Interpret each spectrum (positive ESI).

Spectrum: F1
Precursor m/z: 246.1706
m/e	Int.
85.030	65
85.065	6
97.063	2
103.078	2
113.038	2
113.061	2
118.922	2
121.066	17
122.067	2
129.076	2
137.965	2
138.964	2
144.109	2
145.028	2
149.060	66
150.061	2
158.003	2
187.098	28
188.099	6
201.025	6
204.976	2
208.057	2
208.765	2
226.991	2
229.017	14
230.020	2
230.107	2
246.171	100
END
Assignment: Tentative composition C12H24NO4+. It comes off at 3.4 min.

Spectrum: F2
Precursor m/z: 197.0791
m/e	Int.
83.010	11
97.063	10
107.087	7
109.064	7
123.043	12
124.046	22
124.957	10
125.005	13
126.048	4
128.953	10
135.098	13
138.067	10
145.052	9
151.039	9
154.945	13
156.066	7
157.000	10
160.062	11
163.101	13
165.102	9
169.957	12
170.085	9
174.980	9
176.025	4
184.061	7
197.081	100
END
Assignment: Mass differences fit C2H6O to 151.039. By mass alone: 145.052 C7H5N4+, 138.067 C6H8N3O+. It comes off at 3.4 min.

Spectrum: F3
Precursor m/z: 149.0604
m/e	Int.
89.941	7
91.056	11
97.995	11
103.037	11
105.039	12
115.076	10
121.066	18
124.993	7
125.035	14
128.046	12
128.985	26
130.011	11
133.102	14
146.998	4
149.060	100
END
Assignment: Mass differences fit CO to 121.066. It comes off at 3.4 min.

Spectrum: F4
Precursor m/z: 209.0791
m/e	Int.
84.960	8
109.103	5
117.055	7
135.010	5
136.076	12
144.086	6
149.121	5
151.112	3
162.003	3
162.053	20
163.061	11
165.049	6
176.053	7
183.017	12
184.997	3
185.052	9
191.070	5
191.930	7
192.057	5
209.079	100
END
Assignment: Mass differences fit H2O to 191.070. By mass alone: 117.055 C5H9O3+. It comes off at 3.4 min.

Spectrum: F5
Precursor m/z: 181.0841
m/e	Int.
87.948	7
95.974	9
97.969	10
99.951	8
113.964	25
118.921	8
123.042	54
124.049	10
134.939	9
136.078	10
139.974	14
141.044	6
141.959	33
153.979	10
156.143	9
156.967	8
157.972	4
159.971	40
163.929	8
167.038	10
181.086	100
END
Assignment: Likely inorganic or metal-containing ion. This scan alone may not settle the call. It comes off at 3.4 min.

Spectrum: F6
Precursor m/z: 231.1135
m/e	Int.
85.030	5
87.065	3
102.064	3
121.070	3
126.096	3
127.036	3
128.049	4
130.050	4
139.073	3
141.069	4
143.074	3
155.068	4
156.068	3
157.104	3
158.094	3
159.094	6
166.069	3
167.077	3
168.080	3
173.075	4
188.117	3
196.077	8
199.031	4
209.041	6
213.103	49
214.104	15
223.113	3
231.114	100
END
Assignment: Tentative composition C13H15N2O2+. It comes off at 3.4 min.

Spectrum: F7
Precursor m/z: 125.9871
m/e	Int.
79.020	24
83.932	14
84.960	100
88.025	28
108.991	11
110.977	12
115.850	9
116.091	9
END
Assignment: Likely inorganic or metal-containing ion. This scan alone may not settle the call. It comes off at 3.5 min.

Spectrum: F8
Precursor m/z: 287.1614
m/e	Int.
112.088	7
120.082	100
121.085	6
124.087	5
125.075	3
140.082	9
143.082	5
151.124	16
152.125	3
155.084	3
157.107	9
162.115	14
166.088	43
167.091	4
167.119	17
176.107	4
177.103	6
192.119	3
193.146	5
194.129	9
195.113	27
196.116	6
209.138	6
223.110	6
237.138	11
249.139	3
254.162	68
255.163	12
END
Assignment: By mass alone: 167.119 C9H15N2O+, 166.088 C9H12NO2+, 151.124 C9H15N2+, 140.082 C6H10N3O+, 120.082 C8H10N+. It comes off at 3.5 min.

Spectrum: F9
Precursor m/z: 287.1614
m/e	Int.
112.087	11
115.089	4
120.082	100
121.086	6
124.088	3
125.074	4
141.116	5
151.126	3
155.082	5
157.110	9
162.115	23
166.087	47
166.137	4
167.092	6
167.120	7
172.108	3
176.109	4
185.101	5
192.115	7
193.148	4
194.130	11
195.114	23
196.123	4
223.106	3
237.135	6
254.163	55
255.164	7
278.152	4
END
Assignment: By mass alone: 120.082 C8H10N+, 112.087 C5H10N3+. It comes off at 3.5 min.

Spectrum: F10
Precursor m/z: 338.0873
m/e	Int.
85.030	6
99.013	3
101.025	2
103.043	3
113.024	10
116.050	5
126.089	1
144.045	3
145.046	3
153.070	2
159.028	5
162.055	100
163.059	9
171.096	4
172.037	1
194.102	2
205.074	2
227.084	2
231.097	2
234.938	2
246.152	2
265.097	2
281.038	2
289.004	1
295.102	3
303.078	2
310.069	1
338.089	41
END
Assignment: Likely formula C15H15NO8 ([M+H]+, ion C15H16NO8+). This scan alone may not settle the call. It comes off at 3.5 min.

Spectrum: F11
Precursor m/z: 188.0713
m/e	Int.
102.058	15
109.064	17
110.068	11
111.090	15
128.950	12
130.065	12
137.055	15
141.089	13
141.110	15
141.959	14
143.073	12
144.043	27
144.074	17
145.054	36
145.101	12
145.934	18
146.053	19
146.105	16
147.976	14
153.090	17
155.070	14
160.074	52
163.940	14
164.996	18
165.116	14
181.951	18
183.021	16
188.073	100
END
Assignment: Unknown. It comes off at 3.6 min.

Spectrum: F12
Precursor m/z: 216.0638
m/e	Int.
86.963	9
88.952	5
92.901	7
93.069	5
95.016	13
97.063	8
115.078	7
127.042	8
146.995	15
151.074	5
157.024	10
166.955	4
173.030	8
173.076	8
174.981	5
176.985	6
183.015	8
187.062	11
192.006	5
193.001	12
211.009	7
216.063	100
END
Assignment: The ion is C10H11NNaO3+. This ion alone may not settle the call. It comes off at 3.6 min.

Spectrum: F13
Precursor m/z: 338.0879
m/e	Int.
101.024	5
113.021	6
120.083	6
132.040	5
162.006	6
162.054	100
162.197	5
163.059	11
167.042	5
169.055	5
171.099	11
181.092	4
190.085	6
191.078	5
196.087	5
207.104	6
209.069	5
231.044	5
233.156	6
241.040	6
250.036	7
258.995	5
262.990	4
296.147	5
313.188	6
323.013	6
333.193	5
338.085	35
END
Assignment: Tentative composition C15H16NO8+. It comes off at 3.6 min.

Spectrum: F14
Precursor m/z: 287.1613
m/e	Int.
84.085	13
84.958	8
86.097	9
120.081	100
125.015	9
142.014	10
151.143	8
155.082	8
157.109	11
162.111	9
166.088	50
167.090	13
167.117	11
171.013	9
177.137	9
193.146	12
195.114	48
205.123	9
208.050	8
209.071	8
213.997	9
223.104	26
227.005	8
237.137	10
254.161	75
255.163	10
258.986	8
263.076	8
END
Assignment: By mass alone: 166.088 C9H12NO2+, 157.109 C6H13N4O+, 142.014 C5H4NO4+, 120.081 C8H10N+, 86.097 C5H12N+. It comes off at 3.6 min.

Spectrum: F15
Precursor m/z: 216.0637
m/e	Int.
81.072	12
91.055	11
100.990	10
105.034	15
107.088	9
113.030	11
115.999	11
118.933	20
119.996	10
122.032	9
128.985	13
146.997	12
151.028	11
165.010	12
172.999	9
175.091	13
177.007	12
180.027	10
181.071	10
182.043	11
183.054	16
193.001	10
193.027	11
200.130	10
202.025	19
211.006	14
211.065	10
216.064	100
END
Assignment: Tentative composition C10H11NNaO3+. This ion alone may not settle the call. Some main peaks are unassigned, so the spectrum may be mixed. It comes off at 3.6 min.

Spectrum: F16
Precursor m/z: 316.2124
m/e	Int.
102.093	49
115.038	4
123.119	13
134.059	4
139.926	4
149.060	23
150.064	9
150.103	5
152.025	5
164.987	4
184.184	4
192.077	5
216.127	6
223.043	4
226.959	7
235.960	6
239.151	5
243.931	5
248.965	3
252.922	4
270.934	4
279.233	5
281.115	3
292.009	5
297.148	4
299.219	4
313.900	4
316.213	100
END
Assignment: Tentative composition C16H30NO5+. This scan alone may not settle the call. It comes off at 3.6 min.

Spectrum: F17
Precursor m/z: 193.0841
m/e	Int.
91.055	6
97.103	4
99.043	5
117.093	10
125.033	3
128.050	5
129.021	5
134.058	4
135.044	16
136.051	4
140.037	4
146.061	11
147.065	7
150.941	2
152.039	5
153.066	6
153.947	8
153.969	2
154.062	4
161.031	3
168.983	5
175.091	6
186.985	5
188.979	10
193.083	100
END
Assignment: Likely inorganic or metal-containing ion. This scan alone may not settle the call. It comes off at 3.7 min.

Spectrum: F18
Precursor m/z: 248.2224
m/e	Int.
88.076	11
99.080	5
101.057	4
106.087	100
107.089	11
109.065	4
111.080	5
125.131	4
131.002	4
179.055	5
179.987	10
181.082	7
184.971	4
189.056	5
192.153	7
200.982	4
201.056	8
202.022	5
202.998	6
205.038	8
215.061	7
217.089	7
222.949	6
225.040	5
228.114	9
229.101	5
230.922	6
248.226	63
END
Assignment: Ranked ion formulas (unconfirmed): C13H30NO3+ (score 0.12, explains 30%). By mass alone: 106.087 C4H12NO2+, 88.076 C4H10NO+. It comes off at 3.7 min.

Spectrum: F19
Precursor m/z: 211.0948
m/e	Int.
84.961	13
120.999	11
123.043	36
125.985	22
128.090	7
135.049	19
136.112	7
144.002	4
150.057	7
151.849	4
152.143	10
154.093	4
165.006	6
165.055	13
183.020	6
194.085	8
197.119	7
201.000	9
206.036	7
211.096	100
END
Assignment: Tentative composition C9H16NaO4+. This scan alone may not settle the call. It comes off at 3.7 min.

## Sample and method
Species: Mus musculus
Mass spectrometer: maXis 4G
Sample: setting: specific-pathogen-free; material: peripheral blood plasma; dose: undiluted; extract: methanol
Study: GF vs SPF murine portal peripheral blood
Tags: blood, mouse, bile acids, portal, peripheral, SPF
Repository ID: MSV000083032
